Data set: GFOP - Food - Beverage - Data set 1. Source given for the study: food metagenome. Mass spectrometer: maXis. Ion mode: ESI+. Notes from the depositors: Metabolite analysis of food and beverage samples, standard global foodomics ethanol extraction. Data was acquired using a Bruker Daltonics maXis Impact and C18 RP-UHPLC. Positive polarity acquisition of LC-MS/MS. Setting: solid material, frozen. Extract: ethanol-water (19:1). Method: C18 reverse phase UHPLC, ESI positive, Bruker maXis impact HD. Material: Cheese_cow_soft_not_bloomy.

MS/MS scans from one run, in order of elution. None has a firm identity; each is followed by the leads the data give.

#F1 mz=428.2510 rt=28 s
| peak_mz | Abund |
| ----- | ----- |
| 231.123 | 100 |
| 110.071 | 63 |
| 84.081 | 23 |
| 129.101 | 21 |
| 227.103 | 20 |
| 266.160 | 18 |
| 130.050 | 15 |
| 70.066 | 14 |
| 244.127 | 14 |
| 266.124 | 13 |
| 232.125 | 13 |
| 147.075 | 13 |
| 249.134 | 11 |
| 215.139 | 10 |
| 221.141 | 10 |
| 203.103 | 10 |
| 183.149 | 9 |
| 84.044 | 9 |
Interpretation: Fragments with one fitting formula: 84.044 C4H6NO+. No confident formula. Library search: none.

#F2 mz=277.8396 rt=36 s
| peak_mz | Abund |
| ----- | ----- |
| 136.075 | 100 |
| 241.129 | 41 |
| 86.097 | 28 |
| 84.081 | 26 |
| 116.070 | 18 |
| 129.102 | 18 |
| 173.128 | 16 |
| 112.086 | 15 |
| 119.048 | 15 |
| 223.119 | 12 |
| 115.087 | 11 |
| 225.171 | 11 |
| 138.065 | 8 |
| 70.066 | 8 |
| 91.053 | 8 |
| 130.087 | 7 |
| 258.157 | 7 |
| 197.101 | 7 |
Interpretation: No confident formula. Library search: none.

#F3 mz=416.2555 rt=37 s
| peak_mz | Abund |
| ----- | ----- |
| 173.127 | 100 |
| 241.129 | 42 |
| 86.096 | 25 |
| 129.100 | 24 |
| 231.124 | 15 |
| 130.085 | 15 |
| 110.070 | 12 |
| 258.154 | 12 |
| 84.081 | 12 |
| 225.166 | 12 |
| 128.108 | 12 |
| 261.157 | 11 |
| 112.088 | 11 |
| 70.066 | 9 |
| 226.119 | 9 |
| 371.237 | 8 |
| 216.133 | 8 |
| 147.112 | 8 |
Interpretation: Fragments with one fitting formula: 147.112 C6H15N2O2+, 86.096 C5H12N+, 84.081 C5H10N+. Often a marker: 86.096 (leucine or isoleucine immonium); isomers are possible. No confident formula. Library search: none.

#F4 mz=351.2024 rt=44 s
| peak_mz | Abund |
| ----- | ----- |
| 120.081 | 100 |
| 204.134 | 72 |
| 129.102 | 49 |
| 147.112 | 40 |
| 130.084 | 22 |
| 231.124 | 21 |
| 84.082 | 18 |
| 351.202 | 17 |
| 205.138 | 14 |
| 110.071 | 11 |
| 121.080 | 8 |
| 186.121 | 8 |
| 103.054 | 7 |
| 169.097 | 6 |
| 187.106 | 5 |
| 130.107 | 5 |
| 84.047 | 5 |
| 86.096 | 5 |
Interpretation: Likely phenylalanylglycyllysine, NCCCCC(NC(=O)CNC(=O)C(N)Cc1ccccc1)C(=O)O or a close isomer (C17H26N4O4, [M+H]+). Likely class: Polypeptides.
Structure candidates for C17H26N4O4 [M+H]+, most likely first: phenylalanylglycyllysine, NCCCCC(NC(=O)CNC(=O)C(N)Cc1ccccc1)C(=O)O 0.73; other 0.27

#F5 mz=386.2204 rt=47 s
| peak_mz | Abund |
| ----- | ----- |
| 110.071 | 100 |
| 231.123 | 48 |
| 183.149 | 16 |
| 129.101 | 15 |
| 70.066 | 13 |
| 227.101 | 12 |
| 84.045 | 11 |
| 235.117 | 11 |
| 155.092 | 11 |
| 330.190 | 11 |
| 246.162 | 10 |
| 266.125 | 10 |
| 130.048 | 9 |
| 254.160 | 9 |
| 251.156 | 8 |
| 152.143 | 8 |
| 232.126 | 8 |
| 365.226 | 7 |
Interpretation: Fragments with one fitting formula: 155.092 C6H11N4O+, 110.071 C5H8N3+, 84.045 C4H6NO+. Often a marker: 110.071 (histidine immonium); isomers are possible. No confident formula. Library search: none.

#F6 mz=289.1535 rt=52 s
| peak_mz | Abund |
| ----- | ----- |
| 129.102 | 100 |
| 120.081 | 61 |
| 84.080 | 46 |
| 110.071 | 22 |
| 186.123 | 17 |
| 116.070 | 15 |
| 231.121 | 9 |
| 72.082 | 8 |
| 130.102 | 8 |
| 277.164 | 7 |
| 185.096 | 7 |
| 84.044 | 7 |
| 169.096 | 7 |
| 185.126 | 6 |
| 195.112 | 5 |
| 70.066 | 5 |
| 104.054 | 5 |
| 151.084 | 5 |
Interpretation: Fragments with one fitting formula: 120.081 C8H10N+, 116.070 C5H10NO2+, 84.080 C5H10N+. Often a marker: 120.081 (phenylalanine immonium), 84.080 (lysine or pipecolate immonium); isomers are possible. Candidate ion formulas, none certain: C16H21N2O3+ (score 0.21, explains 57%). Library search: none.

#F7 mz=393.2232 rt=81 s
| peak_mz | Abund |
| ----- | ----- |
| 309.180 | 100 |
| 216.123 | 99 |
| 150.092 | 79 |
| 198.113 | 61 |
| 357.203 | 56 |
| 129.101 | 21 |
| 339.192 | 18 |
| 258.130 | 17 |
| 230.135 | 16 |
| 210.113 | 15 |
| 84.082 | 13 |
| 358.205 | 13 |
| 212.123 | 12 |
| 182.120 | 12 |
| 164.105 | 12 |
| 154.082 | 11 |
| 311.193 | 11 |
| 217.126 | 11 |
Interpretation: Neutral losses: 2 H2O to 357.203, 3 H2O to 339.192. No confident formula. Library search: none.

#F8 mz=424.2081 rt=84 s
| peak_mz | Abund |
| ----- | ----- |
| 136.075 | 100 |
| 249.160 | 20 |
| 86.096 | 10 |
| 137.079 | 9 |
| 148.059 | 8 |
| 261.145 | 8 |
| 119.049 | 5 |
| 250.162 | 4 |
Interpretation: [M+H]+ of C20H29N3O7; a weak lead is Leu-Tyr-Glu, CC(C)CC(N)C(=O)NC(Cc1ccc(O)cc1)C(=O)NC(CCC(=O)O)C(=O)O or something close to it. Likely class: Polypeptides.
Structure candidates for C20H29N3O7 [M+H]+, most likely first: Tyr-Leu-Glu, CC(C)CC(NC(=O)C(N)Cc1ccc(O)cc1)C(=O)NC(CCC(=O)O)C(=O)O 0.10; Leu-Tyr-Glu, CC(C)CC(N)C(=O)NC(Cc1ccc(O)cc1)C(=O)NC(CCC(=O)O)C(=O)O 0.04; other 0.86

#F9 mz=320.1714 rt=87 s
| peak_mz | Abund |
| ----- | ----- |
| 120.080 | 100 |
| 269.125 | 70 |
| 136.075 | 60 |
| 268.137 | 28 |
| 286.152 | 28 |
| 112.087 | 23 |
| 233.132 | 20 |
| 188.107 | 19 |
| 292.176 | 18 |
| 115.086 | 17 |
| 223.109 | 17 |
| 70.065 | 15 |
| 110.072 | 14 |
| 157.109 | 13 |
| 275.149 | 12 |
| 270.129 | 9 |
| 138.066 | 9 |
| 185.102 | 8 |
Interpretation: Neutral losses: CO to 292.176, CH3NO to 275.149. Fragments with one fitting formula: 120.080 C8H10N+, 115.086 C5H11N2O+, 70.065 C4H8N+. Often a marker: 120.080 (phenylalanine immonium), 70.065 (proline immonium); isomers are possible. No confident formula. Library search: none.

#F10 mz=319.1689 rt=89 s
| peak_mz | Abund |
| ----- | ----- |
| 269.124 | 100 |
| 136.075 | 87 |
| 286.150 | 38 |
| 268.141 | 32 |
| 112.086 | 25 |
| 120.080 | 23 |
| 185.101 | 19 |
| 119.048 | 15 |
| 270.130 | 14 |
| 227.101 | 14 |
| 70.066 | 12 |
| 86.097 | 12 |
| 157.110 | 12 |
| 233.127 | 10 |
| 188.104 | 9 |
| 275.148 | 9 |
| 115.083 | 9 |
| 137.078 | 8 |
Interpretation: Fragments with one fitting formula: 120.080 C8H10N+, 112.086 C5H10N3+. Often a marker: 120.080 (phenylalanine immonium); isomers are possible. No confident formula. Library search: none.

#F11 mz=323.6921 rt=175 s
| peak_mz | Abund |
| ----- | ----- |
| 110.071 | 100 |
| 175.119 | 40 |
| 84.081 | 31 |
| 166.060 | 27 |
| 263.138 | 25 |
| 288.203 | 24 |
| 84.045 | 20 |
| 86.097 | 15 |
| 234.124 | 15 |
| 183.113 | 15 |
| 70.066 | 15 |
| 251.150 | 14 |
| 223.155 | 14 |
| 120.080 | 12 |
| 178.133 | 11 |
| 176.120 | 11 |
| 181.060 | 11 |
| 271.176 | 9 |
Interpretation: Fragments with one fitting formula: 110.071 C5H8N3+, 84.081 C5H10N+, 84.045 C4H6NO+. Often a marker: 110.071 (histidine immonium), 84.081 (lysine or pipecolate immonium), 84.045 (glutamate or glutamine fragment); isomers are possible. No confident formula. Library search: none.

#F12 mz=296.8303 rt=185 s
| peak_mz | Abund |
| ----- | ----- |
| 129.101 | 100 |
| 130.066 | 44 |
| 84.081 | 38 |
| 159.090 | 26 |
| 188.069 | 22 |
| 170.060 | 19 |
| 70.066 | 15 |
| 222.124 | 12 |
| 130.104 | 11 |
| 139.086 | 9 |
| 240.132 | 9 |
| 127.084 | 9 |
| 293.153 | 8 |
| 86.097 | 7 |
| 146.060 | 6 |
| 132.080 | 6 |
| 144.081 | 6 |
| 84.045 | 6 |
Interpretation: Fragments with one fitting formula: 86.097 C5H12N+, 84.081 C5H10N+, 70.066 C4H8N+. Often a marker: 84.081 (lysine or pipecolate immonium); isomers are possible. No confident formula. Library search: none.

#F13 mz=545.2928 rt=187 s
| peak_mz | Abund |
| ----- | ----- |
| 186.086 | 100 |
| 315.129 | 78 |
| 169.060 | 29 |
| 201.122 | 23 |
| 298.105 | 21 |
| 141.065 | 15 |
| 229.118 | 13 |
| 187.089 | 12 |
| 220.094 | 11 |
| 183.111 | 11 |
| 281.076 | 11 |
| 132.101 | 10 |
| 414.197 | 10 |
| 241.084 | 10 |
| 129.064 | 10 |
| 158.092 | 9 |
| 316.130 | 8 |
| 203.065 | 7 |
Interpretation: Tentative composition C23H41N6O9+.

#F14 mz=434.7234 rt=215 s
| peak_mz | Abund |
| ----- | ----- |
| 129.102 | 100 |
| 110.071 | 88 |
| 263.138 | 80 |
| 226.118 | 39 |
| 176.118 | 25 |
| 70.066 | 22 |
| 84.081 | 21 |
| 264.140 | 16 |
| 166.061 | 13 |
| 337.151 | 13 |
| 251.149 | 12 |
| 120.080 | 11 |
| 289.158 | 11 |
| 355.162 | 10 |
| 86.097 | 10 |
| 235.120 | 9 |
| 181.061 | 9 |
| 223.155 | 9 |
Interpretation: Fragments with one fitting formula: 120.080 C8H10N+, 110.071 C5H8N3+, 84.081 C5H10N+. Often a marker: 110.071 (histidine immonium), 84.081 (lysine or pipecolate immonium); isomers are possible. No confident formula. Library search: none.

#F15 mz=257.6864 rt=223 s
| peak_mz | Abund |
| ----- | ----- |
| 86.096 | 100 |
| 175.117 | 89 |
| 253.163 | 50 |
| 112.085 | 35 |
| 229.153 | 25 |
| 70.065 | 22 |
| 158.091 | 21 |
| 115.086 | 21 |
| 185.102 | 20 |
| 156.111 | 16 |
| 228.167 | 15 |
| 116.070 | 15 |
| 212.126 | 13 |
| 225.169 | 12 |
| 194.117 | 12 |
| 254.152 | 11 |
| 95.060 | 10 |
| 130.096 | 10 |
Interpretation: No confident formula. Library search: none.

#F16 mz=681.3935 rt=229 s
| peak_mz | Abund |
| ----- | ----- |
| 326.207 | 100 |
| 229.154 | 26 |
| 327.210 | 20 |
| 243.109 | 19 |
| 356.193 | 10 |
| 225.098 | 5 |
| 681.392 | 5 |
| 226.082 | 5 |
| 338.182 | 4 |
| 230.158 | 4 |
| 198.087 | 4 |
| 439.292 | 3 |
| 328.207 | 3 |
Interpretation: [M+H]+ of C31H52N8O9; a weak lead is CCC(C)C(NC(=O)C(CC(N)=O)NC(=O)C(N)CCC(N)=O)C(=O)N1CCCC1C(=O)N1CCCC1C(=O)NC(CC(C)C)C(=O)O or something close to it. Likely class: Polypeptides.
Structure candidates for C31H52N8O9 [M+H]+, most likely first: CCC(C)C(NC(=O)C(CC(N)=O)NC(=O)C(N)CCC(N)=O)C(=O)N1CCCC1C(=O)N1CCCC1C(=O)NC(CC(C)C)C(=O)O 0.15; other 0.85

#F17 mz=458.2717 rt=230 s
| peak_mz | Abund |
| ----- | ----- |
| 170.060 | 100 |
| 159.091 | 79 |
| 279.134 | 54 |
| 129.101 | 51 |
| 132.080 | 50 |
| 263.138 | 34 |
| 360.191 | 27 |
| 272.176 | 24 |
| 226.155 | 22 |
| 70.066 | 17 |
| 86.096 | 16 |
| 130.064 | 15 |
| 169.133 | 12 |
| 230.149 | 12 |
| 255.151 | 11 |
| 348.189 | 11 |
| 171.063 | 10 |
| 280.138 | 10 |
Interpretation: Fragments with one fitting formula: 159.091 C10H11N2+, 132.080 C9H10N+, 86.096 C5H12N+. Often a marker: 159.091 (tryptophan immonium), 86.096 (leucine or isoleucine immonium); isomers are possible. No confident formula. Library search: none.

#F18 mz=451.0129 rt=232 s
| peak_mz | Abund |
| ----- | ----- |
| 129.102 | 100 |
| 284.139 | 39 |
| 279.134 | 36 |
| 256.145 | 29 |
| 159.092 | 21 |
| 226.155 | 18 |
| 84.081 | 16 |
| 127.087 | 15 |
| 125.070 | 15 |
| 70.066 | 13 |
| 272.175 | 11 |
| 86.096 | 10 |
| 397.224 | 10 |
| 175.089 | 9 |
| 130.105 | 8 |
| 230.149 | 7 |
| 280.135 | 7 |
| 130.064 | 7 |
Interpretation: Fragments with one fitting formula: 159.092 C10H11N2+, 127.087 C6H11N2O+, 84.081 C5H10N+. Often a marker: 159.092 (tryptophan immonium), 84.081 (lysine or pipecolate immonium); isomers are possible. No confident formula. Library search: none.

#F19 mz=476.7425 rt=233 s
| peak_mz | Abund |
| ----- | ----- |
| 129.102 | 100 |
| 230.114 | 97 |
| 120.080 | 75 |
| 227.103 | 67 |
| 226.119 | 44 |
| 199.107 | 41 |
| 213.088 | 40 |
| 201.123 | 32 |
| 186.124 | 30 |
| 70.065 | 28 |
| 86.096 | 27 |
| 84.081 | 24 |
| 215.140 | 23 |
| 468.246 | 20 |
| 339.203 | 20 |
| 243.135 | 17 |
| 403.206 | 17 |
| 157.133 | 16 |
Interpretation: Fragments with one fitting formula: 120.080 C8H10N+, 86.096 C5H12N+, 70.065 C4H8N+. Often a marker: 120.080 (phenylalanine immonium), 86.096 (leucine or isoleucine immonium), 70.065 (proline immonium); isomers are possible. No confident formula. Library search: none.

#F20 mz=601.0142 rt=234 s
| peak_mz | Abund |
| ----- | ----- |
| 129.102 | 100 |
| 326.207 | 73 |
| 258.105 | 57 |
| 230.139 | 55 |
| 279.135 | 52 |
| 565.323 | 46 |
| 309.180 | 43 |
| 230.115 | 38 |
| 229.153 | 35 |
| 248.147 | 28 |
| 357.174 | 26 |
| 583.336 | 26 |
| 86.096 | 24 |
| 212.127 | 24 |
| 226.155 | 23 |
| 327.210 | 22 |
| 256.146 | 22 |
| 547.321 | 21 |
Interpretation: Fragments with one fitting formula: 129.102 C6H13N2O+, 86.096 C5H12N+. Often a marker: 86.096 (leucine or isoleucine immonium); isomers are possible. No confident formula. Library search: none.

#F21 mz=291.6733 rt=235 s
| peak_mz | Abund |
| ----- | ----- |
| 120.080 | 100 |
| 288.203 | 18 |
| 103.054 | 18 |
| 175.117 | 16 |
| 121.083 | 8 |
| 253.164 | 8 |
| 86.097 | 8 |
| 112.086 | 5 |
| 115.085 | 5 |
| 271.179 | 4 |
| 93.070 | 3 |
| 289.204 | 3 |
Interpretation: Fragments with one fitting formula: 86.097 C5H12N+. No confident formula. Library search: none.

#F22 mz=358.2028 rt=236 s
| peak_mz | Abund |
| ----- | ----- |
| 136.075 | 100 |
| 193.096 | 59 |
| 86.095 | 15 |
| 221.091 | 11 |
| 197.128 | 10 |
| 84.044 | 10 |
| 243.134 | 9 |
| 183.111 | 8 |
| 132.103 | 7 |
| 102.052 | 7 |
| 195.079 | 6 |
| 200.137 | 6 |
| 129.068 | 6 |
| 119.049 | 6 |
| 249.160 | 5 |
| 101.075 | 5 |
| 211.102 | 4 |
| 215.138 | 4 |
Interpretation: Fragments with one fitting formula: 86.095 C5H12N+, 84.044 C4H6NO+. No confident formula. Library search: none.

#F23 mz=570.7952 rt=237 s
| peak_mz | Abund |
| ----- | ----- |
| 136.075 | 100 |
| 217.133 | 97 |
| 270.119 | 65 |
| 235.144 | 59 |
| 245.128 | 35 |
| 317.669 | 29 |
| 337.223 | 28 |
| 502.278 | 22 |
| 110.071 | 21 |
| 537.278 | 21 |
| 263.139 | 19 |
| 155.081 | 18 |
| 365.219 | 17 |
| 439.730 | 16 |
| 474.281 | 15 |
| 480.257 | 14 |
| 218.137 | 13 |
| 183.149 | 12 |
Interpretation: Fragments with one fitting formula: 110.071 C5H8N3+. Often a marker: 110.071 (histidine immonium); isomers are possible. No confident formula. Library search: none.

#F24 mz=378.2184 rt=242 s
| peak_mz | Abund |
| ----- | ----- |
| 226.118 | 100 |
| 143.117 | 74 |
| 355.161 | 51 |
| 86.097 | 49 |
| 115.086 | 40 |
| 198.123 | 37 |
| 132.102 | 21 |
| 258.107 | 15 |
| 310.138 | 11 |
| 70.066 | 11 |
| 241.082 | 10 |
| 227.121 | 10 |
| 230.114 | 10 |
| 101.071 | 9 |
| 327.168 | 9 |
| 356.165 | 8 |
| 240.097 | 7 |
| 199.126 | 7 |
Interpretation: Fragments with one fitting formula: 132.102 C6H14NO2+, 115.086 C5H11N2O+, 86.097 C5H12N+. Often a marker: 86.097 (leucine or isoleucine immonium); isomers are possible. No confident formula. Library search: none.

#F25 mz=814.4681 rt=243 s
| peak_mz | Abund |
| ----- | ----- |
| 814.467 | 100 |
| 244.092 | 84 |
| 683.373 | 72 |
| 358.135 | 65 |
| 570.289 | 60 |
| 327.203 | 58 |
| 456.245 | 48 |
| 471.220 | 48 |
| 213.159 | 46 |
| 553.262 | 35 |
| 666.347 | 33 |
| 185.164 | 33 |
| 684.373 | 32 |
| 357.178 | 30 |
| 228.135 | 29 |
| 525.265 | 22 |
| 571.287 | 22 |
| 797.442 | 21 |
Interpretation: Neutral losses: NH3 to 797.442. Tentative composition C36H64N9O12+.
